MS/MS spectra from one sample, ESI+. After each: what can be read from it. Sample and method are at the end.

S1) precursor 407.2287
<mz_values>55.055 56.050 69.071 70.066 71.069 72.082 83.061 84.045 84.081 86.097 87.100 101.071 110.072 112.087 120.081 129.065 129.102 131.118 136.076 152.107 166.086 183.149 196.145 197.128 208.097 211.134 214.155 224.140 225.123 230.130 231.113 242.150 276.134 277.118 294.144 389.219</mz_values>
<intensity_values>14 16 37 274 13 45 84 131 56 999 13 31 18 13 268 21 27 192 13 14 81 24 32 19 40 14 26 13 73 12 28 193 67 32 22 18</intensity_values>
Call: Fragments: 120.081 C8H10N+, 86.097 C5H12N+, 70.066 C4H8N+. Tentatively Leu-Gln-Phe, CC(C)CC(N)C(=O)NC(CCC(N)=O)C(=O)NC(Cc1ccccc1)C(=O)O or a related isomer (C20H30N4O5, [M+H]+). (p = 0.52). Energy setting: 27.5.
Structure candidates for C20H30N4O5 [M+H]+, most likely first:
  Ile-Gln-Phe, CCC(C)C(N)C(=O)NC(CCC(N)=O)C(=O)NC(Cc1ccccc1)C(=O)O, p=30%
  Leu-Gln-Phe, CC(C)CC(N)C(=O)NC(CCC(N)=O)C(=O)NC(Cc1ccccc1)C(=O)O, p=11%
  not listed, p=59%

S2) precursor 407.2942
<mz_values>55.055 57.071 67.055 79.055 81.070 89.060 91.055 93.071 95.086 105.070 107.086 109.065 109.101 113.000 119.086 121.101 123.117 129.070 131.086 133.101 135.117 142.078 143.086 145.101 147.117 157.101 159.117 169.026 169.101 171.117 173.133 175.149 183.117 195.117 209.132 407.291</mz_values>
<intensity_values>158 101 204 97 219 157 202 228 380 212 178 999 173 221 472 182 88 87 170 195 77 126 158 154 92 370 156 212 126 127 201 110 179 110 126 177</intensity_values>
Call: Assigned ions: 157.101 C12H13+, 119.086 C9H11+, 109.065 C7H9O+, 95.086 C7H11+. Best ion formula, uncertain: C28H39O2+. (p = 0.77). Energy setting: 27.5.

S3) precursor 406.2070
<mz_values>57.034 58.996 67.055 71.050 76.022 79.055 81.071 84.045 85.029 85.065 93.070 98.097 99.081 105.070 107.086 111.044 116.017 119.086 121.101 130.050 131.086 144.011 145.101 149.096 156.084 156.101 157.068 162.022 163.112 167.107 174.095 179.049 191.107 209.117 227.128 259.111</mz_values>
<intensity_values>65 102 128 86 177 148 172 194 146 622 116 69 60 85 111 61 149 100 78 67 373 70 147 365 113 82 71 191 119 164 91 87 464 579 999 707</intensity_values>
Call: Peaks explained: 227.128 C12H19O4+, 209.117 C12H17O3+, 191.107 C12H15O2+, 85.065 C5H9O+. Likely 12:4+3O fatty acyl hexoside, O=C(O)CC1CCC(=O)C1CC=CCCOC1OC(CO)C(O)C(O)C1O or a close isomer (C18H28O9, [M+NH4]+). (p = 0.72). Energy setting: 27.5.
Structure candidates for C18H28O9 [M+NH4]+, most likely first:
  12:4+3O fatty acyl hexoside, O=C(O)CC1CCC(=O)C1CC=CCCOC1OC(CO)C(O)C(O)C1O, p=14%
  O=C(O)CC1CCC(=O)C1CC=CCCOC1C(CO)OC(O)C(O)C1O, p=4%
  CC=CC(CC1C(=O)CCC1CC(=O)O)OC1OC(CO)C(O)C(O)C1O, p=3%
  not listed, p=79%

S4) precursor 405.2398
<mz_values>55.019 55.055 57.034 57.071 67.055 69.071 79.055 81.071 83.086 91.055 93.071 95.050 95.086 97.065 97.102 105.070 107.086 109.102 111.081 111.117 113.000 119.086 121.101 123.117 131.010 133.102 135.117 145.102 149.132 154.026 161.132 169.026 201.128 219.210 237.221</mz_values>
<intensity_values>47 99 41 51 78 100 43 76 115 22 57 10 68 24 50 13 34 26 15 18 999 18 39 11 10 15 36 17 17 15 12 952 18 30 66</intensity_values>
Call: Tentative formulas, best first: C20H38O6P+ 0.40. By mass alone: 95.086 C7H11+. Energy setting: 27.5.

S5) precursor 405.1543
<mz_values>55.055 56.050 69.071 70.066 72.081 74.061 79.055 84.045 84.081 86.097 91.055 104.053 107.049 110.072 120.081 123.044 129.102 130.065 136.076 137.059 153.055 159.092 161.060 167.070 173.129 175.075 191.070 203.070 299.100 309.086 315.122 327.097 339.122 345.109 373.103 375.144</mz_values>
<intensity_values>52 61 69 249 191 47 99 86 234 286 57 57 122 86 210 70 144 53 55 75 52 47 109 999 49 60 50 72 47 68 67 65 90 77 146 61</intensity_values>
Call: By mass alone: 136.076 C8H10NO+, 129.102 C6H13N2O+, 123.044 C7H7O2+, 120.081 C8H10N+, 110.072 C5H8N3+, 107.049 C7H7O+, 91.055 C7H7+, 86.097 C5H12N+. Energy setting: 27.5.

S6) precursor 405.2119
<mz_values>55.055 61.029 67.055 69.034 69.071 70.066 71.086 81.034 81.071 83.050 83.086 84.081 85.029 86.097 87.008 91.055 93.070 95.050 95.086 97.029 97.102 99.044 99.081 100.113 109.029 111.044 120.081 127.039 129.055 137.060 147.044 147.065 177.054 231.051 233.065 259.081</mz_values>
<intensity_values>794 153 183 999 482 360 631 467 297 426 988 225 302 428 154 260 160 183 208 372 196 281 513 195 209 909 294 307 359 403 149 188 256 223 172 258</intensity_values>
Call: By mass alone: 129.055 C6H9O3+, 127.039 C6H7O3+, 111.044 C6H7O2+, 99.081 C6H11O+, 97.029 C5H5O2+, 86.097 C5H12N+, 85.029 C4H5O2+, 81.034 C5H5O+. Energy setting: 27.5.

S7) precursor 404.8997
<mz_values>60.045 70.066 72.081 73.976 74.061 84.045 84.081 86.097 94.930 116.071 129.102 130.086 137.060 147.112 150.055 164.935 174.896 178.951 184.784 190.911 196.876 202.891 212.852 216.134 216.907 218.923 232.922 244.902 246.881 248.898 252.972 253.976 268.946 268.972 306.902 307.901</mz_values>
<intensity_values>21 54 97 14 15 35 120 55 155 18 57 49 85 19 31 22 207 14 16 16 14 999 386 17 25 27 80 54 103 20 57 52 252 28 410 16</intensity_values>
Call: Likely inorganic or metal-containing ion. (p = 0.65). Energy setting: 27.5.

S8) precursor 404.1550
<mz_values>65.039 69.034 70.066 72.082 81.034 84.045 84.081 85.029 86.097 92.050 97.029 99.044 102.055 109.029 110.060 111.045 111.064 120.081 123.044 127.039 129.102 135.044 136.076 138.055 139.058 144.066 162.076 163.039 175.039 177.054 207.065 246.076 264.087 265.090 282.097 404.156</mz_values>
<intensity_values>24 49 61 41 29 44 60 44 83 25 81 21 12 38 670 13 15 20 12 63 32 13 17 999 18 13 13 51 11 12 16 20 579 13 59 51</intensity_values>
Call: Peaks explained: 138.055 C7H8NO2+, 110.060 C6H8NO+. Best ion formula, uncertain: C17H26NO10+. (p = 0.69). Energy setting: 27.5.

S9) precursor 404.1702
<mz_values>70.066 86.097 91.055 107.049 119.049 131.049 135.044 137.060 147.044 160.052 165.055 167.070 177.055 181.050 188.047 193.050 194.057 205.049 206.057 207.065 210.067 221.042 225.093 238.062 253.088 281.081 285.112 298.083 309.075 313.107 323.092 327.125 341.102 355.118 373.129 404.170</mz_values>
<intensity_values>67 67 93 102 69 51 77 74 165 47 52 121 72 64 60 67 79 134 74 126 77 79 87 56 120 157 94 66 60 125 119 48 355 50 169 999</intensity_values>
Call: Main product ions: 373.129 C20H21O7+, 341.102 C19H17O6+, 147.044 C9H7O2+. Best ion formula, uncertain: C21H26NO7+. (p = 0.86). Energy setting: 27.5.
Structure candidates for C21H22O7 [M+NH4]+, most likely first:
  CCOC(=O)C=Cc1ccc2c(c1)OC(CO)C(c1ccc(O)c(OC)c1)O2, p=4%
  CCOC(=O)C=Cc1ccc2c(c1)OC(c1ccc(O)c(OC)c1)C(CO)O2, p=4%
  CCOC(=O)C=C(c1ccc2c(c1)OCO2)c1cc(OC)c(OC)c(OC)c1, p=3%
  not listed, p=89%

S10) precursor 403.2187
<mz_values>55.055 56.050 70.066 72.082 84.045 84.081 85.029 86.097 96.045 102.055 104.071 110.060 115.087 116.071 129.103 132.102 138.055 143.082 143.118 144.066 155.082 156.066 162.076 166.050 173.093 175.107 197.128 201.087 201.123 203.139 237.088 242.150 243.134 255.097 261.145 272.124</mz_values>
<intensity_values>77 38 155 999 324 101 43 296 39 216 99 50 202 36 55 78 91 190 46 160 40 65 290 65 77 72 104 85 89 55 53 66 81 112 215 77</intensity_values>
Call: Assigned ions: 84.045 C4H6NO+, 72.082 C4H10N+. C17H31N4O7+; most likely C17H30N4O7 as [M+H]+. No structure assigned. (p = 0.90). Energy setting: 27.5.

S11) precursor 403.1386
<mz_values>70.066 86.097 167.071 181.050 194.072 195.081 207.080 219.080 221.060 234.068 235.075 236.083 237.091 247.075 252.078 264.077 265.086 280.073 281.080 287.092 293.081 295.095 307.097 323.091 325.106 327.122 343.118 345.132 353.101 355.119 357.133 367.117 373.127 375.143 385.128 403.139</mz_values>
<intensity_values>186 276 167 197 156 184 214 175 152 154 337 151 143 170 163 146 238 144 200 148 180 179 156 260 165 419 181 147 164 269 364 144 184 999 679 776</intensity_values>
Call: Losses from the precursor: H2O to 385.128, CO to 375.143, CH2O2 to 357.133, C2H4O2 to 343.118. By mass alone: 86.097 C5H12N+. Energy setting: 27.5.

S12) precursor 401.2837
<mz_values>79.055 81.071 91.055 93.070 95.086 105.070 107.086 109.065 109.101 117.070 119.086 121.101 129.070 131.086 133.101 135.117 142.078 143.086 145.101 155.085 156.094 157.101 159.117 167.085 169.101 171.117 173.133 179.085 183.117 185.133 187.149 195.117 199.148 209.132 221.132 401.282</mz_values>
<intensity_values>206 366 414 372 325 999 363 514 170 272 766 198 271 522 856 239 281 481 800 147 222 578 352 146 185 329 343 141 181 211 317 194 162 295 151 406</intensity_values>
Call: Tentative formulas, best first: C29H37O+ 0.89; C21H41N2O3S+ 0.09. Assuming C29H37O+: fragment formulas: 157.101 C12H13+, 145.101 C11H13+, 133.101 C10H13+, 131.086 C10H11+, 119.086 C9H11+, 105.070 C8H9+. Energy setting: 27.5.

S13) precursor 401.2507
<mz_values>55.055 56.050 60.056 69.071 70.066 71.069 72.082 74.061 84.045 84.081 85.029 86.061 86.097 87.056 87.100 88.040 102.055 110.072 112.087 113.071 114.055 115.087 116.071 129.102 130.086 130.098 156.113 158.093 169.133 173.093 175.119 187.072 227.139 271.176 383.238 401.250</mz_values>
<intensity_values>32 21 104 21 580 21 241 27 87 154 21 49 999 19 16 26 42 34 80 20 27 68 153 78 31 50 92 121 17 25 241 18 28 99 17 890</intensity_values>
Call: Fragments: 175.119 C6H15N4O2+, 86.097 C5H12N+, 72.082 C4H10N+, 70.066 C4H8N+. Best ion formula, uncertain: C17H33N6O5+. (p = 0.57). Energy setting: 27.5.

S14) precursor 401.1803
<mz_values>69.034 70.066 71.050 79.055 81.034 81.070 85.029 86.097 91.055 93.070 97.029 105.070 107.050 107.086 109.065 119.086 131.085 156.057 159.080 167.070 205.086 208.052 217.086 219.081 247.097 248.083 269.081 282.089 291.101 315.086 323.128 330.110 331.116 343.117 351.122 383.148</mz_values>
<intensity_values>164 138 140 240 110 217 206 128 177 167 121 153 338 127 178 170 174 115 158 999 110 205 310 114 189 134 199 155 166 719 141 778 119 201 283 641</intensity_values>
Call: By mass alone: 131.085 C10H11+, 119.086 C9H11+, 109.065 C7H9O+, 107.050 C7H7O+, 93.070 C7H9+, 91.055 C7H7+, 85.029 C4H5O2+, 81.070 C6H9+. Energy setting: 27.5.

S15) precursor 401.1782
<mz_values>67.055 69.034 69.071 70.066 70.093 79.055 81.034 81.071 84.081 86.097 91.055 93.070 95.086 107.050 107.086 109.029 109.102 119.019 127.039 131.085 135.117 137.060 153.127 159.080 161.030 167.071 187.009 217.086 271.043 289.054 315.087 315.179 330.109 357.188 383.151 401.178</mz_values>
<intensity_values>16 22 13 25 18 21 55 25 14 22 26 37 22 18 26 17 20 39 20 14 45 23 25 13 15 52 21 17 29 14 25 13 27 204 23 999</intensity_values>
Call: Losses from the precursor: CO2 to 357.188. By mass alone: 167.071 C9H11O3+, 153.127 C10H17O+, 137.060 C8H9O2+, 135.117 C10H15+, 107.086 C8H11+, 93.070 C7H9+, 91.055 C7H7+, 81.034 C5H5O+. Energy setting: 27.5.

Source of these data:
Organism listed for the study: Portulaca oleracea
Acquired on: Q Exactive
Dataset: Reference metabolome of Portulaca oleracea, several tissues, redundant spectra removed
